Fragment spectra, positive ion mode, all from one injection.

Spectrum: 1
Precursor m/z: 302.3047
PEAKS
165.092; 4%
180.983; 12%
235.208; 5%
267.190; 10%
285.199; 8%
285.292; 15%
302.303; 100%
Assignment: Best ion formula, uncertain: C18H40NO2+. RT 3.2 min.

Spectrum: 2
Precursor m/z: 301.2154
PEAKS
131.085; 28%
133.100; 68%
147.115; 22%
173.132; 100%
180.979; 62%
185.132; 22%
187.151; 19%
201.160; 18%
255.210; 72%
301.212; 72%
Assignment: Losses from the precursor: CH2O2 to 255.210. Ranked ion formulas (unconfirmed): C20H29O2+ 0.66. Assuming C20H29O2+: peaks explained: 255.210 C19H27+, 185.132 C14H17+, 173.132 C13H17+, 133.100 C10H13+, 131.085 C10H11+. RT 1.4 min.

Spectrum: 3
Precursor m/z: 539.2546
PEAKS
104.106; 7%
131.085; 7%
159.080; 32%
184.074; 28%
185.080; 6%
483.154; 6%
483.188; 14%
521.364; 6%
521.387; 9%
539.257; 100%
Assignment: Low-mass fragments fit 131.085 C10H11+, 104.106 C5H14NO+. Possible markers: 104.106 (choline). RT 3.0 min.

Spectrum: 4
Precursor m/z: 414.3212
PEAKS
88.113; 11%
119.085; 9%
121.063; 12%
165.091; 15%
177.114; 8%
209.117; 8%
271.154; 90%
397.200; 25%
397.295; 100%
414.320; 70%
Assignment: [M+NH4]+ of C23H40O5; a weak lead is CCCCCCC(C)(C)c1ccc(OCCOCCOCCOCCO)cc1 or something close to it. RT 1.6 min.
Chance of each structure for C23H40O5 [M+NH4]+: CCCCCCC(C)(C)c1ccc(OCCOCCOCCOCCO)cc1 43%; nonoxynol 4, CCCCCCCCCc1ccc(OCCOCCOCCOCCO)cc1 14%; CCCCCC(C)(CC)c1ccc(OCCOCCOCCOCCO)cc1 3%; other 40%
Annotated peaks: m/z 119.085 C9H11+; m/z 165.091 C10H13O2+; m/z 209.117 C12H17O3+; m/z 271.154 C14H23O5+; m/z 397.295 C23H41O5+ loss of NH3; m/z 414.320 C23H44NO5+ precursor

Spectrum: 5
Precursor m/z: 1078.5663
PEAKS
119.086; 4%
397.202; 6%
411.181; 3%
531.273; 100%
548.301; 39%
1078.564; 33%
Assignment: Best ion formula, uncertain: C66H80NO12+. Another ion of the same compound would help confirm this. Much of the strong signal is not assigned to this ion. RT 2.2 min.

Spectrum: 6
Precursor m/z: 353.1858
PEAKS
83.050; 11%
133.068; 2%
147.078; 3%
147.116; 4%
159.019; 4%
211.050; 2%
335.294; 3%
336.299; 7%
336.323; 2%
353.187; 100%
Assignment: Low-mass fragments fit 147.116 C11H15+, 83.050 C5H7O+. RT 2.0 min.

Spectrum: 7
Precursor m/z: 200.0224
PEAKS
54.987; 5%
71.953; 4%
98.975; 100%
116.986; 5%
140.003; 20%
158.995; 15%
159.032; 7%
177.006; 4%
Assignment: Probably not a sample metabolite as such: calcium adduct ion, CaC6H10NO4+. RT 1.6 min.

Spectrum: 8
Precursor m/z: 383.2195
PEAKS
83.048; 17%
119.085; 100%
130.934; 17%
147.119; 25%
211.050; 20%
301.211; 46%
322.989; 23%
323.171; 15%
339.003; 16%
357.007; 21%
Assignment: Low-mass fragments fit 119.085 C9H11+. RT 2.3 min.

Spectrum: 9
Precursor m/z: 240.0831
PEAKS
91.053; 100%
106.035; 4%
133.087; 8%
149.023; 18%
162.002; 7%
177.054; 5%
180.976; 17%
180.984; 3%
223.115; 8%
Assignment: Ranked ion formulas (unconfirmed): C15H14NS+ 0.27. RT 2.5 min.

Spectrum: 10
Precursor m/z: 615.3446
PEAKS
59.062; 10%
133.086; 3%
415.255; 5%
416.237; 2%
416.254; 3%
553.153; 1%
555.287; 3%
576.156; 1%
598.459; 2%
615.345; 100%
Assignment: Low-mass fragments fit 133.086 C6H13O3+. Possible markers: 133.086 (polyethylene glycol unit). RT 1.7 min.

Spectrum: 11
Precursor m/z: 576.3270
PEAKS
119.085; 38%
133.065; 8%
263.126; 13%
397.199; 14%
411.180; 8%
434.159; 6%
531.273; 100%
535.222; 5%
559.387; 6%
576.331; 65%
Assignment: Low-mass fragments fit 119.085 C9H11+. Ranked ion formulas (unconfirmed): C28H51NO9P+ 0.19. RT 3.1 min.

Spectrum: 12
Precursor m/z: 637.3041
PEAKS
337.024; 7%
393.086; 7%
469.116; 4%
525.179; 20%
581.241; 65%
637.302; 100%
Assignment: Best ion formula, uncertain: C33H51O8P2+. Another ion of the same compound would help confirm this. RT 2.7 min.
Annotated peaks: m/z 393.086 C15H23O8P2+; m/z 469.116 C21H27O8P2+; m/z 525.179 C25H35O8P2+; m/z 581.241 C29H43O8P2+ loss of C4H8; m/z 637.302 C33H51O8P2+ precursor

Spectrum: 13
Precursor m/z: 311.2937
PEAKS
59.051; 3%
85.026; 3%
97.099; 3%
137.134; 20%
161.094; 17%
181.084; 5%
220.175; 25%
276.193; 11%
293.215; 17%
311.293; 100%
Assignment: Best ion formula, uncertain: C20H39O2+. RT 1.8 min.

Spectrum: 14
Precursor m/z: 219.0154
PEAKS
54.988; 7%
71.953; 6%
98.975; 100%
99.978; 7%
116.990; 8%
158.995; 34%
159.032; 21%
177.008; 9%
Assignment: Likely metal adduct ion. RT 2.4 min.

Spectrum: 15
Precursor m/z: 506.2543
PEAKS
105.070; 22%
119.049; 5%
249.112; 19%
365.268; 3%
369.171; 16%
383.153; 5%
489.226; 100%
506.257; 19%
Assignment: Best ion formula, uncertain: C30H36NO6+. RT 1.5 min.
Annotated peaks: m/z 105.070 C8H9+; m/z 119.049 C8H7O+; m/z 249.112 C14H17O4+; m/z 489.226 C30H33O6+ loss of NH3; m/z 506.257 C30H36NO6+ precursor

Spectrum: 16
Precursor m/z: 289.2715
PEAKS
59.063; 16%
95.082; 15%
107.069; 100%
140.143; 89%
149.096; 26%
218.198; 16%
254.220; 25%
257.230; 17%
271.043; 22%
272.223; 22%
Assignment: Low-mass fragments fit 107.069 C4H11O3+. RT 2.3 min.

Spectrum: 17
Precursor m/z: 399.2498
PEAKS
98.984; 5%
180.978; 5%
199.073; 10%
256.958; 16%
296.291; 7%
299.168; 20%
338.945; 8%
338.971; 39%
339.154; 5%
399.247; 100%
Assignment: Best ion formula, uncertain: C18H40O7P+. RT 3.1 min.

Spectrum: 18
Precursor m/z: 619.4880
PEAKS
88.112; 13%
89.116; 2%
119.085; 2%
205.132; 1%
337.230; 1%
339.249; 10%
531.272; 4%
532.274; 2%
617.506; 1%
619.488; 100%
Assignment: Ion formula C36H68NaO6+; adduct and structure open. Another ion of the same compound would help confirm this. RT 2.9 min.

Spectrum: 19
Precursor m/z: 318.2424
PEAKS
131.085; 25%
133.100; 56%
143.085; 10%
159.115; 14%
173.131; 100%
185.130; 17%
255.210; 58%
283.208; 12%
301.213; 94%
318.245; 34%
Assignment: [M+NH4]+ of C20H28O2; a weak lead is dehydroabietic acid, CC(C)c1ccc2c(c1)CCC1C(C)(C(=O)O)CCCC21C or something close to it. Likely class: Prenol lipids. RT 1.4 min.
Chance of each structure for C20H28O2 [M+NH4]+: dehydroabietic acid, CC(C)c1ccc2c(c1)CCC1C(C)(C(=O)O)CCCC21C 32%; CC(C)c1ccc2c(c1)CCC1C(C)(OC=O)CCCC21C 11%; CC(C)c1ccc2c(c1)CCC1C2(C)CCC(O)C1(C)C=O 3%; other 54%
Annotated peaks: m/z 131.085 C10H11+; m/z 133.100 C10H13+; m/z 143.085 C11H11+; m/z 173.131 C13H17+; m/z 255.210 C19H27+ loss of CH5NO2; m/z 318.245 C20H32NO2+ precursor

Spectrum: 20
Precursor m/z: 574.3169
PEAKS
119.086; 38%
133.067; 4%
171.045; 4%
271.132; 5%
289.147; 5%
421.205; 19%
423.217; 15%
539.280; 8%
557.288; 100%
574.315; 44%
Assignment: Low-mass fragments fit 119.086 C9H11+. RT 1.8 min.

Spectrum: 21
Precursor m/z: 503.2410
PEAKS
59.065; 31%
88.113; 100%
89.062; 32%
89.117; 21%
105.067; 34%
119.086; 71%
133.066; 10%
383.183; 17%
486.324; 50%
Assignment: Low-mass fragments fit 119.086 C9H11+, 88.113 C5H14N+. RT 1.7 min.

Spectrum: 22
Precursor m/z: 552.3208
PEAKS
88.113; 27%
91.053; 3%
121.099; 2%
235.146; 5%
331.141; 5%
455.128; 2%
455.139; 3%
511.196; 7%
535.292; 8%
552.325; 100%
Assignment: Low-mass fragments fit 91.053 C7H7+, 88.113 C5H14N+. RT 2.5 min.

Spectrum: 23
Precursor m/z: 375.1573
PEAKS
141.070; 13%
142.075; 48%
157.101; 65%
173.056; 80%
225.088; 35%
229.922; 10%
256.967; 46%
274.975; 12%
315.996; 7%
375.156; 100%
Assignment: Low-mass fragments fit 157.101 C12H13+, 141.070 C11H9+. RT 1.5 min.

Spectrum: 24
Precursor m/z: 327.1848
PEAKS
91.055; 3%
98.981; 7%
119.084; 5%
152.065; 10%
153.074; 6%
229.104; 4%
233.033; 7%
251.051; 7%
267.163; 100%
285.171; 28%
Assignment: Likely metal adduct ion. RT 1.5 min.

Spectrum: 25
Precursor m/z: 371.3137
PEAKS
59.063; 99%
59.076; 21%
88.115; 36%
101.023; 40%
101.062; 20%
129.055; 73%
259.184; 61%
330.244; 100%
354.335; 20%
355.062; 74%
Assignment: Low-mass fragments fit 129.055 C6H9O3+, 101.023 C4H5O3+. RT 3.1 min.

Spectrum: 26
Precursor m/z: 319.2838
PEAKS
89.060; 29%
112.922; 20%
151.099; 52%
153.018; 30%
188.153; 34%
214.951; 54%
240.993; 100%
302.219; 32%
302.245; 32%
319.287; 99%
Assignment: Ion formula C18H39O4+; adduct and structure open. Another ion of the same compound would help confirm this. RT 1.9 min.

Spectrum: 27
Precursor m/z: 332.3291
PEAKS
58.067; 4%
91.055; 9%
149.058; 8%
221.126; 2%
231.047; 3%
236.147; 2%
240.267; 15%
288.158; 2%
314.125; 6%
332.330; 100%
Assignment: Best ion formula, uncertain: C23H42N+. The call may need more than this one scan. RT 1.9 min.

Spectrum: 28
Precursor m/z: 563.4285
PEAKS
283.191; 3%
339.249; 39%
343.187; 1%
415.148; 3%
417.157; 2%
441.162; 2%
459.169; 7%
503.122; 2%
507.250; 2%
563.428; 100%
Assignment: Best ion formula, uncertain: C32H60NaO6+. Another ion of the same compound would help confirm this. RT 1.8 min.
Annotated peaks: m/z 283.191 C16H27O4+; m/z 339.249 C18H36NaO4+; m/z 563.428 C32H60NaO6+ precursor

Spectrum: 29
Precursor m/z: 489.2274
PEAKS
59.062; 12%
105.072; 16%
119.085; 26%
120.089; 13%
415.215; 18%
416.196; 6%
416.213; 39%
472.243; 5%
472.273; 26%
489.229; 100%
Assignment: Low-mass fragments fit 119.085 C9H11+. RT 1.4 min.

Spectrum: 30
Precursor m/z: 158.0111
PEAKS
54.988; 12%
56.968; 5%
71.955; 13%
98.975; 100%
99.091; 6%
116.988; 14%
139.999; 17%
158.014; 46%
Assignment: Likely inorganic or metal-containing ion. RT 1.8 min.

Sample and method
Source: Homo sapiens
This injection: clinical group: control; material: subretinal fluid
Project: Metabolomics Workbench ST000669 - GNPS - Characterization of Retinal Exudates in Coats Disease - lipid profile
Tags: Metabolomics Workbench, ST000669, MS analysis
